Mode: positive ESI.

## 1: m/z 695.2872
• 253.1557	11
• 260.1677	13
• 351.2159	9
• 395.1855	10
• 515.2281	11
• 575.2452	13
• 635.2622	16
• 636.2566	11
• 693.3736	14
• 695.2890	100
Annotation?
Ion formula C32H48NaO15+; adduct and structure open. A better scan would help confirm this. It comes off at 4.8 min.

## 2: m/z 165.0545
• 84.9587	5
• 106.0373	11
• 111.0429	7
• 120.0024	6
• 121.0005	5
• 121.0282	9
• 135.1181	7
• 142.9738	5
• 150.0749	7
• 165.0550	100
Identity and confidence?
Tentative composition C9H9O3+. It comes off at 4.6 min.

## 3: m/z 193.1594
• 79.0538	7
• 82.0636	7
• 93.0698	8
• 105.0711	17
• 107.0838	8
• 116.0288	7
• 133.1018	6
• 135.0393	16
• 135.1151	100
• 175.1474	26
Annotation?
Precursor loses H2O to 175.1474. Fragments with one fitting formula: 93.0698 C7H9+, 79.0538 C6H7+. Formula: undetermined. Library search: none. It comes off at 4.6 min.

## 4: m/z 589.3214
• 189.1140	20
• 213.1129	18
• 227.1273	67 <C12H19O4+>
• 383.2069	43
• 397.2183	19
• 401.2166	100 <C20H33O8+ (C9H16O4 lost)>
• 402.2228	24
• 415.2330	63 <C21H35O8+ (C8H14O4 lost)>
• 553.3004	43 <C29H45O10+ (2 H2O lost)>
• 571.3111	53 <C29H47O11+ (H2O lost)>
Best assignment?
Tentative composition C29H49O12+. It comes off at 4.9 min.

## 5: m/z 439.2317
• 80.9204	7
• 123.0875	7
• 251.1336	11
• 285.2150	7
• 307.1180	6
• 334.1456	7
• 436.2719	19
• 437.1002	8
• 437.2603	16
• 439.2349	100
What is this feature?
Formula: undetermined. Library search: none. It comes off at 4.5 min.

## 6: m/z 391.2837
• 215.1796	19 <C16H23+ (C8H16O4 lost)>
• 309.2601	10
• 327.2684	57 <C23H35O+ (CH2O2 + H2O lost)>
• 328.2723	12
• 337.2499	15
• 355.2620	30 <C24H35O2+ (2 H2O lost)>
• 356.2621	9
• 373.2733	100 <C24H37O3+ (H2O lost)>
• 374.2813	28 <C24H38O3+•>
• 391.2809	16 <C24H39O4+ precursor>
Best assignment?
[M+H]+ of C24H38O4; a weak lead is 12-Ketolithocholic acid, CC(CCC(=O)O)C1CCC2C3CCC4CC(O)CCC4(C)C3CC(=O)C12C or something close to it. (p = 0.52). It comes off at 4.7 min.
Ranked candidates for C24H38O4 [M+H]+: 12-Ketolithocholic acid, CC(CCC(=O)O)C1CCC2C3CCC4CC(O)CCC4(C)C3CC(=O)C12C: 24% | 3beta-Hydroxy-11-oxo-5beta-cholan-24-oic Acid, CC(CCC(=O)O)C1CCC2C3CCC4CC(O)CCC4(C)C3C(=O)CC12C: 8% | 3a,7k-chenodeoxy-cholic-acid, CC(CCC(=O)O)C1CCC2C3C(=O)CC4CC(O)CCC4(C)C3CCC12C: 5% | other: 63%

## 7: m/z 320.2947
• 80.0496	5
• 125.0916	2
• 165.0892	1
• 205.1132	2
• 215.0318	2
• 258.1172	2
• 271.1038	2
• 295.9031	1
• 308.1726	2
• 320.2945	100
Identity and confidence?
Tentative composition C21H38NO+. It comes off at 4.6 min.

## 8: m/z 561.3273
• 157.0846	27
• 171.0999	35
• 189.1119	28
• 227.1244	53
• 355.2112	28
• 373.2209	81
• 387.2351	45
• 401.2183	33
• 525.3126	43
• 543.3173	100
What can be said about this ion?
Tentative composition C28H49O11+. A better scan would help confirm this. It comes off at 4.8 min.

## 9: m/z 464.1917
• 89.0592	9 <C4H9O2+>
• 149.0245	40
• 149.0586	100 <C9H9O2+>
• 150.0614	10
• 180.1070	9
• 193.0846	17 <C11H13O3+>
• 237.0742	28
• 238.0762	8
• 341.1048	23
• 461.2546	7
What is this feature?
C23H30NO9+; most likely C23H26O9 as [M+NH4]+. No structure assigned. A better scan would help confirm this. (p = 0.90). It comes off at 4.4 min.

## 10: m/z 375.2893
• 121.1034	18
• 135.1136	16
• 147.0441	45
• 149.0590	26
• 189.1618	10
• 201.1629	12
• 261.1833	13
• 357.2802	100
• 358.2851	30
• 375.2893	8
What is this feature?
C24H39O3+; most likely C24H38O3 as [M+H]+. No structure assigned. It comes off at 4.9 min.

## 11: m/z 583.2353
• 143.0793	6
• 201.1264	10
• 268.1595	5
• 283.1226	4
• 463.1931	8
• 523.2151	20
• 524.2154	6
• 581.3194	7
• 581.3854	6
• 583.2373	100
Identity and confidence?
Tentative composition C26H40NaO13+. A better scan would help confirm this. It comes off at 4.3 min.

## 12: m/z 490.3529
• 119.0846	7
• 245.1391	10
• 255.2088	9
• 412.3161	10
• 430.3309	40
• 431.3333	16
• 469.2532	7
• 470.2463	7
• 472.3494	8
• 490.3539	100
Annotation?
Tentative composition C29H48NO5+. It comes off at 4.4 min.

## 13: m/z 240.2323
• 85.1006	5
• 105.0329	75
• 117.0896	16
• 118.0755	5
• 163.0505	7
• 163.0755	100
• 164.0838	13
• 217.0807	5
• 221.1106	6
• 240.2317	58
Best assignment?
Tentative composition C15H30NO+. May be an in-source fragment. It comes off at 4.5 min.

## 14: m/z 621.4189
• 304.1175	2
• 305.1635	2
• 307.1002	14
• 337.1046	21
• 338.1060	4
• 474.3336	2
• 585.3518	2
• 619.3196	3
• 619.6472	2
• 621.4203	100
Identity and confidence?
Ion formula C30H62NaO11+; adduct and structure open. This ion alone may not settle the call. It comes off at 4.9 min.

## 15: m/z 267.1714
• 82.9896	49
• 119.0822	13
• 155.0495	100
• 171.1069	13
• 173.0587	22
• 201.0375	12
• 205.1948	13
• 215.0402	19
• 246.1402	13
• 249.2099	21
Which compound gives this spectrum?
Tentative composition C12H28O4P+. A better scan would help confirm this. Some main peaks are unassigned, so the spectrum may be mixed. It comes off at 4.7 min.

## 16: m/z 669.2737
• 141.0693	4 <C11H9+>
• 169.1061	5
• 227.1433	6 <C16H19O+>
• 337.1060	15 <C20H17O5+>
• 353.0968	9
• 489.2068	4
• 549.2314	9 <C28H37O11+ (C2H9NaO4 lost)>
• 609.2547	14 <C30H41O13+ (H5NaO2 lost)>
• 610.2621	4 <C30H42O13+•>
• 669.2731	100 <C30H46NaO15+ precursor>
Identity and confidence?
Tentative composition C30H46NaO15+. (p = 0.69). It comes off at 4.6 min.

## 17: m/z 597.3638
• 180.1019	100 <C10H14NO2+>
• 181.1053	17
• 182.1083	2
• 305.1850	74 <C17H25N2O3+>
• 306.1889	17
• 418.2290	2
• 580.3001	2
• 594.3365	5
• 595.3453	10
• 597.3662	23 <C33H49N4O6+ precursor>
Annotation?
Likely Stercobilinogen, CCC1C(=O)NC(Cc2[nH]c(Cc3[nH]c(CC4NC(=O)C(C)C4CC)c(C)c3CCC(=O)O)c(CCC(=O)O)c2C)C1C (C33H48N4O6, [M+H]+). (p = 0.71). It comes off at 4.7 min.
Ranked candidates for C33H48N4O6 [M+H]+: Stercobilinogen, CCC1C(=O)NC(Cc2[nH]c(Cc3[nH]c(CC4NC(=O)C(C)C4CC)c(C)c3CCC(=O)O)c(CCC(=O)O)c2C)C1C: 71% | other: 29%

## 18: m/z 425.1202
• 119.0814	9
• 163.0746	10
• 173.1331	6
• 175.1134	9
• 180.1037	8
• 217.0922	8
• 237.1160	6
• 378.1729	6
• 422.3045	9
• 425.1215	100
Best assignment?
Tentative composition C21H22NaO8+. A better scan would help confirm this. It comes off at 4.4 min.

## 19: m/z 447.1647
• 89.0581	16
• 105.0337	11 <C7H5O+>
• 149.0228	48 <C8H5O3+>
• 149.0591	100 <C9H9O2+>
• 150.0622	6
• 193.0530	5
• 193.0827	17
• 237.0738	10
• 241.1419	6
• 341.0989	10
Which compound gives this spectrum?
Tentative composition C23H27O9+. Class: Benzene and substituted derivatives. A better scan would help confirm this. (p = 0.88). It comes off at 4.4 min.
Ranked candidates for C23H26O9 [M+H]+: O=C(OCCOCCOCCOCCOC(=O)c1ccccc1C(=O)O)c1ccccc1 (in silico): 10% | O=C(OCCOCCOC(=O)c1ccccc1C(=O)OCCOCCO)c1ccccc1 (in silico): 5% | other: 85%

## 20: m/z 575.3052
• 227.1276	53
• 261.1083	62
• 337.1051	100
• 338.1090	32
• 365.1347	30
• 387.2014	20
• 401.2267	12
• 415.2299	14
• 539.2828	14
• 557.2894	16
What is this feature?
Tentative composition C28H47O12+. A better scan would help confirm this. Some main peaks are unassigned, so the spectrum may be mixed. It comes off at 4.7 min.

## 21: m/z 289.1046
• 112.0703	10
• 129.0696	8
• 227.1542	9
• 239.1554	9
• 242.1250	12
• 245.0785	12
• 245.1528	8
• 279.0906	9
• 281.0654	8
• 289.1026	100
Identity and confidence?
Tentative composition C14H18NaO5+. It comes off at 4.8 min.

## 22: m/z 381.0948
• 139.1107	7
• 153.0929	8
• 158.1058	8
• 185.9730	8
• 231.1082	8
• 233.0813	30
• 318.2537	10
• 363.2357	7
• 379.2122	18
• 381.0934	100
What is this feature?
Tentative composition C19H18NaO7+. A better scan would help confirm this. It comes off at 4.4 min.

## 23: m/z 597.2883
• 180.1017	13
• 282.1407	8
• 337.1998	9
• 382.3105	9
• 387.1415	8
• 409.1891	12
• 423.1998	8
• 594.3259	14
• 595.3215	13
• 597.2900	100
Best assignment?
Ion formula C28H46NaO12+; adduct and structure open. This ion alone may not settle the call. It comes off at 4.7 min.

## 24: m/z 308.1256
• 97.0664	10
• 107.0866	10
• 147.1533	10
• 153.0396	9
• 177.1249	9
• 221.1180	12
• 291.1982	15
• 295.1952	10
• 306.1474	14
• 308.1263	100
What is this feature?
Ion formula C17H19NNaO3+; adduct and structure open. This ion alone may not settle the call. It comes off at 4.8 min.

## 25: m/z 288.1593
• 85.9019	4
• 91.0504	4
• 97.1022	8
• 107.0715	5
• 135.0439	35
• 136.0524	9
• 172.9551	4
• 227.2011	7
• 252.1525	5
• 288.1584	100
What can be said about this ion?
[M+H]+ of C17H21NO3; best candidate, uncertain: Piperanine, O=C(C=CCCc1ccc2c(c1)OCO2)N1CCCCC1. It comes off at 4.7 min.

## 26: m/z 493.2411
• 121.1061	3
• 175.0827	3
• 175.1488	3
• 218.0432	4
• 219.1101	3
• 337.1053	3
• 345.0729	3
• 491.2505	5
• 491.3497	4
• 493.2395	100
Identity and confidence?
Tentative composition C24H38NaO9+. This ion alone may not settle the call. It comes off at 4.6 min.

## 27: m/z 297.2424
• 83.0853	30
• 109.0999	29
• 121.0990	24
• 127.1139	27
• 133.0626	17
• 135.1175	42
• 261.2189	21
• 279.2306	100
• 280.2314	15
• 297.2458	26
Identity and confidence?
Ion formula C18H33O3+; adduct and structure open. It comes off at 4.8 min.

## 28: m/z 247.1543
• 89.0230	100 <C3H5O3+ (C9H18O2 lost)>
• 90.0258	3
• 99.0080	6 <C4H3O3+ (C8H20O2 lost)>
• 107.0330	9 <C3H7O4+ (C9H16O lost)>
• 117.0185	17 <C4H5O4+ (C8H18O lost)>
• 135.0294	10 <C4H7O5+ (C8H16 lost)>
• 145.0850	26 <C7H13O3+ (C5H10O2 lost)>
• 173.0814	18 <C8H13O4+ (C4H10O lost)>
• 191.0902	5 <C8H15O5+ (C4H8 lost)>
• 237.0737	3
What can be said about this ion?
Likely dibutyl (s)-malate, CCCCOC(=O)CC(O)C(=O)OCCCC (C12H22O5, [M+H]+). (p = 0.74). It comes off at 4.7 min.
Ranked candidates for C12H22O5 [M+H]+: dibutyl (s)-malate, CCCCOC(=O)CC(O)C(=O)OCCCC: 74% | other: 26%

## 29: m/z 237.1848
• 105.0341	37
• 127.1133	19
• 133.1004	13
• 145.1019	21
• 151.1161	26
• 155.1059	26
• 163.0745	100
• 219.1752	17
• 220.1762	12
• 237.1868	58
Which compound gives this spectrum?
Fragments with one fitting formula: 155.1059 C9H15O2+. Formula: undetermined. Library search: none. It comes off at 4.6 min.

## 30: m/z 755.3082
• 129.0688	6 <C10H9+>
• 195.1169	10 <C15H15+>
• 253.1553	5 <C16H22NaO+>
• 365.1365	12 <C22H21O5+>
• 395.1781	6 <C31H23+>
• 455.2076	7
• 575.2480	7
• 635.2699	18 <C32H43O13+ (C2H9NaO4 lost)>
• 695.2885	32
• 755.3125	100 <C34H52NaO17+ precursor>
What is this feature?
Ion formula C34H52NaO17+; adduct and structure open. A better scan would help confirm this. (p = 0.91). It comes off at 4.7 min.

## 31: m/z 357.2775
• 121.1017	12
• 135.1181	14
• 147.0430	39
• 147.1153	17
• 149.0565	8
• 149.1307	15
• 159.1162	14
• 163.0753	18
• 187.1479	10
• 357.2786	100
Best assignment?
Ion formula C24H37O2+; adduct and structure open. A better scan would help confirm this. It comes off at 4.9 min.

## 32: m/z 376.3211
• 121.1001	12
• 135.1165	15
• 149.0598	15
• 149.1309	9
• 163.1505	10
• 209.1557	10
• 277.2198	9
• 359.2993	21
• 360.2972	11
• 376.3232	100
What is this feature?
Fragments with one fitting formula: 135.1165 C10H15+. Formula: undetermined. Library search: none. It comes off at 4.6 min.

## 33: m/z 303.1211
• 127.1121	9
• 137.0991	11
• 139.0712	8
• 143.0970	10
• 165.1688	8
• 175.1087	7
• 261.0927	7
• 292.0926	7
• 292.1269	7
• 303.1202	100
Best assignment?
Tentative composition C15H20NaO5+. A better scan would help confirm this. It comes off at 4.9 min.

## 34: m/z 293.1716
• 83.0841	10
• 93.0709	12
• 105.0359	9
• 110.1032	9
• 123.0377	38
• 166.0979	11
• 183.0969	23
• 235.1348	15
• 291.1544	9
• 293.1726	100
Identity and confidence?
Tentative composition C15H26NaO4+. A better scan would help confirm this. It comes off at 4.6 min.

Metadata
Source: Homo sapiens
MS platform: maXis
Run details: material: feces
Title: Danone fermentation study
Tags: fecal, fermentation, fermented foods
MassIVE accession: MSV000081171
